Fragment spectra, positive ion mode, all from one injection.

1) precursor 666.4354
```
- 86.0965[8] "C5H12N+"
- 87.0442[7] "C4H7O2+"
- 89.0598[13] "C4H9O2+"
- 125.0000[6] "C2H6O4P+"
- 133.0861[9] "C6H13O3+"
- 184.0736[100] "C5H15NO4P+"
- 221.1391[4] "C10H21O5+"
- 269.2600[3]
- 498.0955[4]
- 666.4340[21] "C33H65NO10P+ (precursor)"
```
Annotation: C33H65NO10P+; most likely C33H64NO10P as [M+H]+. No structure assigned. Likely class: Glycerophospholipids. (p = 0.70) The spectrum may be mixed. Retention 145 s. CE 35.

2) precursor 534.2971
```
- 73.0285[20] "C3H5O2+"
- 86.0966[12] "C5H12N+"
- 87.0443[21] "C4H7O2+"
- 89.0598[100]
- 104.1071[40] "C5H14NO+"
- 133.0861[56]
- 177.1125[37]
- 212.7961[13]
- 475.2231[28] "C21H41KO7P+"
- 534.2996[17] "C24H50KNO7P+ (precursor)"
```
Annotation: A weak lead: LPC 16:0, C24H50NO7P, [M+K]+. This ion alone may not settle the call. (p = 0.63) The spectrum may be mixed. Retention 145 s. CE 35.

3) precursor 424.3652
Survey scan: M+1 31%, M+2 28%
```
- 70.9845[10]
- 85.0285[100] "C4H5O2+"
- 89.0598[19]
- 101.0599[11] "C5H9O2+"
- 133.0862[21]
- 239.0068[10]
- 241.1544[10]
- 323.3142[23]
- 367.0442[9]
- 376.1851[10]
```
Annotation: [M+NH4]+ of C22H46O6; a weak lead is Laureth-5, CCCCCCCCCCCCOCCOCCOCCOCCOCCO or something close to it. Likely class: Organooxygen compounds. This scan alone may not settle the call. (p = 0.67). Retention 146 s. CE 35.
Possible structures for C22H46O6 [M+NH4]+ (probability): 0.37 Laureth-5, CCCCCCCCCCCCOCCOCCOCCOCCOCCO; 0.05 CCCCCCCCCCC(C)OCCOCCOCCOCCOCCO; 0.04 CCCCCCCCC(C)CCOCCOCCOCCOCCOCCO; 0.54 something else

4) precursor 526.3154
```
- 71.0857[25] "C5H11+"
- 85.1014[17] "C6H13+"
- 89.0599[100] "C4H9O2+"
- 133.0863[78] "C6H13O3+"
- 177.1126[23] "C8H17O4+"
- 227.2012[14] "C14H27O2+"
- 283.1754[8]
- 327.2022[70]
- 341.3065[12] "C21H41O3+"
- 509.4060[54]
```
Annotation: Ion formula probably C24H49NO9P+. Likely class: Glycerophospholipids. (p = 0.87). Retention 146 s. CE 35.

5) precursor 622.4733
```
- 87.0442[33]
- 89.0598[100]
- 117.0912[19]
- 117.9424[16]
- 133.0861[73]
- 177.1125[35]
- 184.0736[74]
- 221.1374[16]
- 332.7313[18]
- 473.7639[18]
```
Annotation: By mass alone: 133.0861 C6H13O3+, 117.0912 C6H13O2+, 89.0598 C4H9O2+, 87.0442 C4H7O2+. Often a marker: 133.0861 (polyethylene glycol unit), 89.0598 (polyethylene glycol unit); isomers are possible. Retention 148 s. CE 35.

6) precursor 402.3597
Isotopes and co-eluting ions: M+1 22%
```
- 283.2636[100] "C18H35O2+"
- 402.3593[36] "C23H48NO4+ (precursor)"
```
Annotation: Composition C23H48NO4+; not identified further. This scan alone may not settle the call. (p = 0.97). Retention 149 s. CE 35.
Possible structures for C23H48NO4 [M]+ (probability): 0.33 2-hexadecanoyloxyethyl-bis(2-hydroxyethyl)-methylazanium, CCCCCCCCCCCCCCCC(=O)OCC[N+](C)(CCO)CCO; 0.67 something else

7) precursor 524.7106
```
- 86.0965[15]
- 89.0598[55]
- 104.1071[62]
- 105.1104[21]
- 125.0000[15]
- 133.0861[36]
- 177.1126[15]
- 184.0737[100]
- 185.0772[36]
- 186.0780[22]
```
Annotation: By mass alone: 133.0861 C6H13O3+, 104.1071 C5H14NO+, 89.0598 C4H9O2+, 86.0965 C5H12N+. Often a marker: 133.0861 (polyethylene glycol unit), 104.1071 (choline), 89.0598 (polyethylene glycol unit); isomers are possible. The spectrum may be mixed. Retention 149 s. CE 35.

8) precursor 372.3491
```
- 71.0856[3]
- 73.0285[4] "C3H5O2+"
- 89.0597[4]
- 95.0856[3]
- 106.0652[3]
- 283.2638[100] "C18H35O2+"
- 324.2906[4]
- 354.3019[5]
- 372.3490[31] "C22H46NO3+ (precursor)"
```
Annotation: [M]+ of C22H46NO3; probably 2-hexadecanoyloxyethyl-(2-hydroxyethyl)-dimethylazanium, CCCCCCCCCCCCCCCC(=O)OCC[N+](C)(C)CCO or a near isomer. (p = 0.77) The spectrum may be mixed. Retention 150 s. CE 35.
Possible structures for C22H46NO3 [M]+ (probability): 0.77 2-hexadecanoyloxyethyl-(2-hydroxyethyl)-dimethylazanium, CCCCCCCCCCCCCCCC(=O)OCC[N+](C)(C)CCO; 0.23 something else

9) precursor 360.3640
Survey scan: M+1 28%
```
- 88.8739[1]
- 91.0542[42] "C7H7+"
- 268.3005[20] "C18H38N+"
- 347.1794[1]
- 360.3636[100] "C25H46N+ (precursor)"
```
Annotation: [M]+ of C25H46N; a weak lead is Cetalkonium, CCCCCCCCCCCCCCCC[N+](C)(C)Cc1ccccc1 or something close to it. Likely class: Benzene and substituted derivatives. (p = 0.62). Retention 150 s. CE 35.
Possible structures for C25H46N [M]+ (probability): 0.62 Cetalkonium, CCCCCCCCCCCCCCCC[N+](C)(C)Cc1ccccc1; 0.04 benzyl(trihexyl)azanium, CCCCCC[N+](CCCCCC)(CCCCCC)Cc1ccccc1; 0.03 benzyl-dimethyl-(2-methylpentadecyl)azanium, CCCCCCCCCCCCCC(C)C[N+](C)(C)Cc1ccccc1; 0.03 benzyl-(2-ethyltetradecyl)-dimethylazanium, CCCCCCCCCCCCC(CC)C[N+](C)(C)Cc1ccccc1; 0.28 something else

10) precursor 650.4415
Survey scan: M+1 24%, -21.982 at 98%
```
- 86.0965[10] "C5H12N+"
- 125.0001[6] "C2H6O4P+"
- 184.0737[100] "C5H15NO4P+"
- 307.2639[5] "C20H35O2+"
- 650.4441[33] "C33H65NO9P+ (precursor)"
```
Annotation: A weak lead: PC 25:1;O, C33H65NO9P, [M]+. (p = 0.69). Retention 151 s. CE 35.

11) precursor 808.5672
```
- 125.0000[7] "C2H6O4P+"
- 184.0737[100] "C5H15NO4P+"
- 601.4521[4]
- 650.4449[6]
- 690.4701[5] "C36H69NO9P+"
- 772.5564[6]
- 790.5629[6] "C42H81NO10P+"
- 808.5719[22] "C42H83NO11P+ (precursor)"
```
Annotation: C42H83NO11P+; most likely C42H82NO11P as [M+H]+. No structure assigned. Likely class: Glycerophospholipids. (p = 0.76). Retention 151 s. CE 35.
Possible structures for C42H82NO11P [M+H]+ (probability): 0.44 CCCCCCCCCCCCCCCC(=O)OCC(COP(=O)([O-])OCC[N+](C)(C)C)OC(=O)CCCCCCCC1OOC(CCCCCCCC)O1; 0.56 something else

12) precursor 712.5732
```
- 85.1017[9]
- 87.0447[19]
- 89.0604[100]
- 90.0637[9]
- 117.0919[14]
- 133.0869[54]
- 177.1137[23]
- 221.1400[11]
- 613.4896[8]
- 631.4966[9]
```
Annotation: By mass alone: 89.0604 C4H9O2+, 87.0447 C4H7O2+, 85.1017 C6H13+. Often a marker: 89.0604 (polyethylene glycol unit); isomers are possible. The spectrum may be mixed. Retention 152 s. CE 35.

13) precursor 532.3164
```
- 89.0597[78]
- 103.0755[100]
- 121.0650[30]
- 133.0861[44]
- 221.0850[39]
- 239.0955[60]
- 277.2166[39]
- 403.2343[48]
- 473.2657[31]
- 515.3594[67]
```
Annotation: By mass alone: 133.0861 C6H13O3+, 121.0650 C8H9O+, 103.0755 C5H11O2+, 89.0597 C4H9O2+. Often a marker: 133.0861 (polyethylene glycol unit), 89.0597 (polyethylene glycol unit); isomers are possible. The spectrum may be mixed. Retention 152 s. CE 35.

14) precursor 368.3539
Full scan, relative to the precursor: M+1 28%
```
- 67.0542[5] "C5H7+"
- 69.0700[5] "C5H9+"
- 81.0699[5] "C6H9+"
- 83.0857[4]
- 309.2795[100] "C20H37O2+"
- 368.3540[49] "C23H46NO2+ (precursor)"
```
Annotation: A weak lead: FA 18:1 ester of choline, C23H46NO2, [M]+. (p = 0.62). Retention 153 s. CE 35.

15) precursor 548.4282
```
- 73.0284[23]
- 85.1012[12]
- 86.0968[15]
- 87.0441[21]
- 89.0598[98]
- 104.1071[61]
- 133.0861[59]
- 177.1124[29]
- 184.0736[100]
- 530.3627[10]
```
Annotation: By mass alone: 133.0861 C6H13O3+, 104.1071 C5H14NO+, 89.0598 C4H9O2+, 87.0441 C4H7O2+, 86.0968 C5H12N+, 85.1012 C6H13+, 73.0284 C3H5O2+. Often a marker: 133.0861 (polyethylene glycol unit), 104.1071 (choline), 89.0598 (polyethylene glycol unit); isomers are possible. The spectrum may be mixed. Retention 154 s. CE 35.

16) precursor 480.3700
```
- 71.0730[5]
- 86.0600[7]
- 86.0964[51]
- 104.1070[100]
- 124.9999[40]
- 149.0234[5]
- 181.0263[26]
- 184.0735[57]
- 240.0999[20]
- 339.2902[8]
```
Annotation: By mass alone: 104.1070 C5H14NO+, 86.0964 C5H12N+, 86.0600 C4H8NO+. Often a marker: 104.1070 (choline); isomers are possible. The spectrum may be mixed. Retention 154 s. CE 35.

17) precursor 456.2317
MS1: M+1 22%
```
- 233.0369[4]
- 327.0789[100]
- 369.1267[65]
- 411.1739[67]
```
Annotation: Candidate ion formulas, none certain: C26H35NO4P+, score 0.16. Neutral losses: C2H7N to 411.1739. Retention 154 s. CE 35.

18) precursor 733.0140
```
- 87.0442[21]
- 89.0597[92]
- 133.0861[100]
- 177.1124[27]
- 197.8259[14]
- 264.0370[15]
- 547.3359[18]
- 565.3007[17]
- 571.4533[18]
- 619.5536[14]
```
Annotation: By mass alone: 133.0861 C6H13O3+, 89.0597 C4H9O2+, 87.0442 C4H7O2+. Often a marker: 133.0861 (polyethylene glycol unit), 89.0597 (polyethylene glycol unit); isomers are possible. Retention 155 s. CE 35.

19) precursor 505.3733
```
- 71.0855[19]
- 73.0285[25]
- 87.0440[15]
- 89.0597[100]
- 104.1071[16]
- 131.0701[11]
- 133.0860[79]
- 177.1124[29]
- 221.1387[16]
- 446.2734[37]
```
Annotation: By mass alone: 133.0860 C6H13O3+, 131.0701 C6H11O3+, 104.1071 C5H14NO+, 89.0597 C4H9O2+, 87.0440 C4H7O2+, 73.0285 C3H5O2+, 71.0855 C5H11+. Often a marker: 133.0860 (polyethylene glycol unit), 104.1071 (choline), 89.0597 (polyethylene glycol unit); isomers are possible. Retention 155 s. CE 35.

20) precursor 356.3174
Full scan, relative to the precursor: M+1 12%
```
- 64.9341[35]
- 69.0701[46] "C5H9+"
- 70.8809[33]
- 92.9851[33]
- 121.0653[37] "C8H9O+"
- 183.1382[40] "C11H19O2+"
- 227.1283[49]
- 279.2329[100] "C18H31O2+"
```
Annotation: Ion formula probably C21H42NO3+. (p = 0.66). Retention 155 s. CE 35.

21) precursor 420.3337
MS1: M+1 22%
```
- 171.1384[100] "C10H19O2+"
```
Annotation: Tentatively Triethylene glycol bis(2-ethylhexanoate), CCCCC(CC)C(=O)OCCOCCOCCOC(=O)C(CC)CCCC (C22H42O6, [M+NH4]+). (p = 0.60). Retention 155 s. CE 35.
Possible structures for C22H42O6 [M+NH4]+ (probability): 0.60 Triethylene glycol bis(2-ethylhexanoate), CCCCC(CC)C(=O)OCCOCCOCCOC(=O)C(CC)CCCC; 0.40 something else

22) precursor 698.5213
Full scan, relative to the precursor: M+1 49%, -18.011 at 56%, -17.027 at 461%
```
- 81.0705[97] "C6H9+"
- 83.0860[41] "C6H11+"
- 91.0547[44] "C7H7+"
- 93.0706[63] "C7H9+"
- 95.0862[81] "C7H11+"
- 109.1020[45] "C8H13+"
- 159.1186[41]
- 293.2141[100] "C21H27N+•"
- 337.2765[43] "C24H35N+•"
- 629.4856[55]
```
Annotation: Ion formula probably C39H72NO9+. (p = 0.51). Retention 156 s. CE 35.

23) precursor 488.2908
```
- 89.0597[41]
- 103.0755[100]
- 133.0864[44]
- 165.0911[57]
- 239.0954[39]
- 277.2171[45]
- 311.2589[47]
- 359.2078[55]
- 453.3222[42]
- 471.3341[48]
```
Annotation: Candidate ion formulas, none certain: C21H48NO7P2+, score 0.08. By mass alone: 133.0864 C6H13O3+, 103.0755 C5H11O2+, 89.0597 C4H9O2+. Often a marker: 133.0864 (polyethylene glycol unit), 89.0597 (polyethylene glycol unit); isomers are possible. The spectrum may be mixed. Retention 157 s. CE 35.

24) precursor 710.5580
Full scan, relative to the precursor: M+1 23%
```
- 81.0706[26] "C6H9+"
- 89.0605[37]
- 279.2346[29]
- 293.2142[30] "C21H27N+•"
- 337.2774[25] "C24H35N+•"
- 351.2570[26] "C24H33NO+•"
- 353.2727[46] "C24H35NO+•"
- 507.3735[65]
- 547.4047[54]
- 629.4839[100]
```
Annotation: Ion formula probably C41H76NO8+. This scan alone may not settle the call. (p = 0.74). Retention 157 s. CE 35.

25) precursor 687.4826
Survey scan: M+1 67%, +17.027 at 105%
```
- 89.0600[2]
- 133.0862[1]
- 319.2253[3] "C18H32NaO3+"
- 335.2212[2] "C20H31O4+"
- 375.2518[2]
- 391.2478[2] "C23H35O5+"
- 573.3788[1] "C32H54NaO7+"
- 599.3940[5] "C34H56NaO7+"
- 669.4715[3] "C39H66NaO7+"
- 687.4822[100] "C39H68NaO8+ (precursor)"
```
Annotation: C39H68NaO8+; most likely C39H68O8 as [M+Na]+. No structure assigned. This scan alone may not settle the call. (p = 0.80). Retention 157 s. CE 35.

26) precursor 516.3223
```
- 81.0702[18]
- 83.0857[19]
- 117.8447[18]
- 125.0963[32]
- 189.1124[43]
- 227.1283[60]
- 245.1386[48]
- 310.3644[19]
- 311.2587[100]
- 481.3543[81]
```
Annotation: By mass alone: 125.0963 C8H13O+, 83.0857 C6H11+, 81.0702 C6H9+. Retention 157 s. CE 35.

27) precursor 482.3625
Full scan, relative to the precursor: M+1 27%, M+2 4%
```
- 86.0966[17] "C5H12N+"
- 89.0599[7]
- 104.1072[100] "C5H14NO+"
- 125.0001[13] "C2H6O4P+"
- 133.0862[5]
- 184.0737[25] "C5H15NO4P+"
- 283.1758[5]
- 465.3800[4]
- 482.3622[62] "C24H53NO6P+ (precursor)"
```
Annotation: A weak lead: LPC O-16:0, C24H52NO6P, [M+H]+. (p = 0.52). Retention 158 s. CE 35.

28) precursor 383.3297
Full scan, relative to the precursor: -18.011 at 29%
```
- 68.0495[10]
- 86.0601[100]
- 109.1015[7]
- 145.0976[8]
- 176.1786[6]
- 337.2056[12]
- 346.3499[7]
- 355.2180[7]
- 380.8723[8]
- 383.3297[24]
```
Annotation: By mass alone: 145.0976 C6H13N2O2+, 109.1015 C8H13+, 86.0601 C4H8NO+, 68.0495 C4H6N+. Retention 158 s. CE 35.

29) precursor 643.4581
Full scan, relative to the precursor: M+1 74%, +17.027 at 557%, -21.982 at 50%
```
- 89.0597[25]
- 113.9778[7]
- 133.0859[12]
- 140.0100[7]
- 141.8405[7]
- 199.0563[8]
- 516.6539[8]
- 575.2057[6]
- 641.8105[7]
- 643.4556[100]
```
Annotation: By mass alone: 133.0859 C6H13O3+, 89.0597 C4H9O2+. Often a marker: 133.0859 (polyethylene glycol unit), 89.0597 (polyethylene glycol unit); isomers are possible. Retention 158 s. CE 35.

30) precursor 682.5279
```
- 81.0699[25] "C6H9+"
- 89.0597[100]
- 93.0699[19] "C7H9+"
- 95.0856[20] "C7H11+"
- 133.0861[55]
- 177.1124[28]
- 293.2118[27] "C18H29O3+"
- 507.3694[19] "C30H51O6+"
- 547.4004[30]
- 629.4786[56] "C39H65O6+"
```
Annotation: C39H72NO8+; most likely C39H68O8 as [M+NH4]+. No structure assigned. This ion alone may not settle the call. (p = 0.80) The spectrum may be mixed. Retention 159 s. CE 35.

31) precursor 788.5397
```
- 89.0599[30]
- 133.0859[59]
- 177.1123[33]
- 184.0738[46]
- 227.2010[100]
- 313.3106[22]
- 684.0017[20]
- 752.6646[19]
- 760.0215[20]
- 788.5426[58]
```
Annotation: By mass alone: 133.0859 C6H13O3+, 89.0599 C4H9O2+. Often a marker: 133.0859 (polyethylene glycol unit), 89.0599 (polyethylene glycol unit); isomers are possible. Retention 159 s. CE 35.

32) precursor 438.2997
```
- 71.0855[30] "C5H11+"
- 85.1012[23] "C6H13+"
- 89.0597[100]
- 133.0861[65]
- 177.1125[13]
- 239.1496[95]
- 266.2849[41] "C18H36N+"
- 284.2958[17] "C18H38NO+"
- 421.3547[44]
- 438.3002[19] "C21H45NO6P+ (precursor)"
```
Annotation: Ion formula probably C21H45NO6P+. (p = 0.53) The spectrum may be mixed. Retention 160 s. CE 35.

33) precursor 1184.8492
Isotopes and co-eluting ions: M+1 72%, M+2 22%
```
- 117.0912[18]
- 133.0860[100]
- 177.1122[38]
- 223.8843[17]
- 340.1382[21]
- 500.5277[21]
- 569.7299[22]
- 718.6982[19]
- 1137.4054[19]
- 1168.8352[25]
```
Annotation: By mass alone: 133.0860 C6H13O3+, 117.0912 C6H13O2+. Often a marker: 133.0860 (polyethylene glycol unit); isomers are possible. Retention 160 s. CE 35.

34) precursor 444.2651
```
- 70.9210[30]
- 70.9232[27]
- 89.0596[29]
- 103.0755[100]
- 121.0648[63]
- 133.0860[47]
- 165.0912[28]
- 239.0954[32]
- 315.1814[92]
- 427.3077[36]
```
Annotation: Candidate ion formulas, none certain: C19H44NO6P2+, score 0.14. By mass alone: 133.0860 C6H13O3+, 121.0648 C8H9O+, 103.0755 C5H11O2+, 89.0596 C4H9O2+. Often a marker: 133.0860 (polyethylene glycol unit), 89.0596 (polyethylene glycol unit); isomers are possible. Retention 161 s. CE 35.

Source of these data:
Source: Homo sapiens
Acquired on: Obitrap ID-X Tribrid
Decomposition stage: Fresh
Method: reversed-phase C18, positive ESI, lipidomics
Clinical group: deceased body donor
Time: 2-10 days (fresh, pre-placement)
Material: tibial bone
Project: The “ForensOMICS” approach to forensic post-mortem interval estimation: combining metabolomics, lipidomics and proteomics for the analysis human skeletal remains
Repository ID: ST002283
